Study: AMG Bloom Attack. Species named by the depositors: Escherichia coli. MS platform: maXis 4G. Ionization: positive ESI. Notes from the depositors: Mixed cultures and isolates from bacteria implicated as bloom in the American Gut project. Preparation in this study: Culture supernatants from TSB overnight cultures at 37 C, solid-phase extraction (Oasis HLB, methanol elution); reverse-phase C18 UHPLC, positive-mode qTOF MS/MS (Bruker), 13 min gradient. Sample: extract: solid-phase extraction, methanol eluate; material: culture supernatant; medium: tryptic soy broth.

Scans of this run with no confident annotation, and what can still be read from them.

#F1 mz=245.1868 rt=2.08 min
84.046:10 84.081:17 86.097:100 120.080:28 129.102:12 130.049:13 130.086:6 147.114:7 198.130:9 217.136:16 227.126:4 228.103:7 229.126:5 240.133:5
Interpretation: C12H25N2O3+; most likely C12H24N2O3 as [M+H]+. No structure assigned. Likely class: Carboxylic acids and derivatives. This scan alone may not settle the call.
Peaks:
- 147.114 = C6H15N2O2+ (C6H10O lost)
- 130.086 = C6H12NO2+
- 130.049 = C5H8NO3+
- 129.102 = C6H13N2O+
- 120.080 = C8H10N+
- 86.097 = C5H12N+
- 84.081 = C5H10N+

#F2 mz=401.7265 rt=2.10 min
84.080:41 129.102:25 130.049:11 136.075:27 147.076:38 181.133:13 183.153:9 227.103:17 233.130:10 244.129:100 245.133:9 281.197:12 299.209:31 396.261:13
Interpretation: Low-mass fragments fit 84.080 C5H10N+. Often a marker: 84.080 (lysine or pipecolate immonium); isomers are possible. No formula scored well. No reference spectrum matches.

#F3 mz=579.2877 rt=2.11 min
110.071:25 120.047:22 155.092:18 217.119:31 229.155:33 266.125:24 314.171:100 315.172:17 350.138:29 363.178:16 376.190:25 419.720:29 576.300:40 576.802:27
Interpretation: C25H39N8O8+; most likely C25H38N8O8 as [M+H]+. No structure assigned.
Peaks:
- 350.138 = C10H20N7O7+
- 229.155 = C11H21N2O3+
- 155.092 = C6H11N4O+
- 110.071 = C5H8N3+

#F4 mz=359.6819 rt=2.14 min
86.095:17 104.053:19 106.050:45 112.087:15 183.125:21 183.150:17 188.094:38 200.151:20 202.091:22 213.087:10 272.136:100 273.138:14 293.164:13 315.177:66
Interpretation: Low-mass fragments fit 106.050 C3H8NO3+, 86.095 C5H12N+. Often a marker: 86.095 (leucine or isoleucine immonium); isomers are possible. No formula scored well. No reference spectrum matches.

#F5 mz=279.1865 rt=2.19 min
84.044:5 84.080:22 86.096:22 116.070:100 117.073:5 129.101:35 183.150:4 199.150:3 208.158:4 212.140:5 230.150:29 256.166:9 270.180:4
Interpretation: Low-mass fragments fit 116.070 C5H10NO2+, 86.096 C5H12N+, 84.080 C5H10N+. Often a marker: 86.096 (leucine or isoleucine immonium), 84.080 (lysine or pipecolate immonium); isomers are possible. No formula scored well. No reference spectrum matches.

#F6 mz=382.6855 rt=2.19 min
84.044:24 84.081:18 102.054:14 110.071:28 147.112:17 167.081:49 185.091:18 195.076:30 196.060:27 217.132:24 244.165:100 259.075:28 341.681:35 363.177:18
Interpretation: Low-mass fragments fit 102.054 C4H8NO2+, 84.081 C5H10N+. Often a marker: 84.081 (lysine or pipecolate immonium); isomers are possible. No formula scored well. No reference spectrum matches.

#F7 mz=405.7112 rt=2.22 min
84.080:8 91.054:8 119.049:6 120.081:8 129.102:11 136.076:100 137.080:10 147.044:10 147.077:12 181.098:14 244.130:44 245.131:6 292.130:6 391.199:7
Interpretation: Low-mass fragments fit 120.081 C8H10N+, 84.080 C5H10N+. No formula scored well. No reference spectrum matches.

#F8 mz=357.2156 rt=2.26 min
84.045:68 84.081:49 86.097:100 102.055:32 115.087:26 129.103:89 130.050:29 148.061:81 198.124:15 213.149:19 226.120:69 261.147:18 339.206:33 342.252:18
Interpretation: C16H29N4O5+; most likely C16H28N4O5 as [M+H]+. No structure assigned.
Peaks:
- 339.206 = C16H27N4O4+ (H2O lost)
- 213.149 = C12H21O3+
- 198.124 = C9H16N3O2+
- 148.061 = C5H10NO4+
- 130.050 = C5H8NO3+
- 129.103 = C6H13N2O+
- 115.087 = C5H11N2O+
- 102.055 = C4H8NO2+
- 86.097 = C5H12N+
- 84.081 = C5H10N+
- 84.045 = C4H6NO+

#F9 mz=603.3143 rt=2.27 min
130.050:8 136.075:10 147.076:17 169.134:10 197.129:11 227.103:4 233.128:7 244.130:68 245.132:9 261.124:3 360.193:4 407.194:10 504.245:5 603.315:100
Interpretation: Likely CC(C)C(N)C(=O)N1CCCC1C(=O)NC(Cc1ccc(O)cc1)C(=O)N1CCCC1C(=O)NC(CCC(N)=O)C(=O)O or a close isomer (C29H42N6O8, [M+H]+). Likely class: Polypeptides.
Peaks:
- 603.315 = C29H43N6O8+ precursor
- 504.245 = C24H34N5O7+ (C5H9NO lost)
- 261.124 = C14H17N2O3+
- 244.130 = C10H18N3O4+
- 233.128 = C13H17N2O2+
- 197.129 = C10H17N2O2+
- 169.134 = C9H17N2O+
- 147.076 = C5H11N2O3+
- 136.075 = C8H10NO+
- 130.050 = C5H8NO3+
Structure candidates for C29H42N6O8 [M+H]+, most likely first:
- CC(C)C(N)C(=O)N1CCCC1C(=O)NC(Cc1ccc(O)cc1)C(=O)N1CCCC1C(=O)NC(CCC(N)=O)C(=O)O (77%)
- not listed (23%)

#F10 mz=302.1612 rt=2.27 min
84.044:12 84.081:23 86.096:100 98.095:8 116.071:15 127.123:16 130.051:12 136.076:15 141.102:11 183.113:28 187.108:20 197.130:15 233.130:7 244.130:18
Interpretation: Low-mass fragments fit 127.123 C7H15N2+, 116.071 C5H10NO2+, 98.095 C6H12N+, 86.096 C5H12N+, 84.081 C5H10N+. Often a marker: 86.096 (leucine or isoleucine immonium), 84.081 (lysine or pipecolate immonium); isomers are possible. Ranked ion formulas (unconfirmed): C15H20N5O2+ 0.48. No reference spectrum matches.

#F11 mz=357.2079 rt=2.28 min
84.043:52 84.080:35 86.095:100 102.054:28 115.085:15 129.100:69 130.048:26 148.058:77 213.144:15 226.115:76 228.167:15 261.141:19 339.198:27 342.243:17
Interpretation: Neutral losses: H2O to 339.198, C5H7NO3 to 228.167. Low-mass fragments fit 102.054 C4H8NO2+, 86.095 C5H12N+, 84.080 C5H10N+. Often a marker: 86.095 (leucine or isoleucine immonium), 84.080 (lysine or pipecolate immonium); isomers are possible. No formula scored well. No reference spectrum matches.

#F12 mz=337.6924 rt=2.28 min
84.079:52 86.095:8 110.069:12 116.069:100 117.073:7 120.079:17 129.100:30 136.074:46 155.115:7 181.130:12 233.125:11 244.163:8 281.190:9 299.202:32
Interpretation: Low-mass fragments fit 86.095 C5H12N+, 84.079 C5H10N+. Often a marker: 84.079 (lysine or pipecolate immonium); isomers are possible. No formula scored well. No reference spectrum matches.

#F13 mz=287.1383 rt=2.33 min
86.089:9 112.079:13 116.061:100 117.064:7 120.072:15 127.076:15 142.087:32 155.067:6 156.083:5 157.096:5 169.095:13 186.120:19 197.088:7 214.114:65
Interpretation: Tentative composition C16H19N2O3+. Another ion of the same compound would help confirm this.
Peaks:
- 157.096 = C7H13N2O2+
- 142.087 = C7H12NO2+
- 127.076 = C7H11O2+

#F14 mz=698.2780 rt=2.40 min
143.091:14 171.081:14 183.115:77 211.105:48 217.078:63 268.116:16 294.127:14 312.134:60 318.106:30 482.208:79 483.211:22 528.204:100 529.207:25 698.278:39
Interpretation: No formula scored well. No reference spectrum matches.

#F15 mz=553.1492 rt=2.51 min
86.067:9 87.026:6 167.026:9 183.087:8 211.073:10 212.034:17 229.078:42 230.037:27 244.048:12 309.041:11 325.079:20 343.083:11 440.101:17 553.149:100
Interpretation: Ranked ion formulas (unconfirmed): C24H29N2O11S+ 0.09. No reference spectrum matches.
